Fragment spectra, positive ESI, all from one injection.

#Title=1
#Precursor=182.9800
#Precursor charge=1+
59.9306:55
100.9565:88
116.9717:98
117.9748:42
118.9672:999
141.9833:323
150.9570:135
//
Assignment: Reads as inorganic or metal-containing ion. (p = 0.80). Elutes at 2.8 min.

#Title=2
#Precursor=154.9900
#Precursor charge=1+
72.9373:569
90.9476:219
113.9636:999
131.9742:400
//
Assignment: Reads as inorganic or metal-containing ion. (p = 0.80). Elutes at 2.8 min.

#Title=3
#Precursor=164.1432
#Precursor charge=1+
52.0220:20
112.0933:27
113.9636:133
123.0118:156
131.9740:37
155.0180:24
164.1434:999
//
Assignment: Ion formula probably C11H18N+. A better scan would help confirm this. Elutes at 2.8 min.

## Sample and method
Acquired on: Q Exactive
This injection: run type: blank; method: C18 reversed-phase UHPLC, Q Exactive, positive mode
Title: SEED - Rat Cecum
Tags: SEED, CMI, rat, cecum
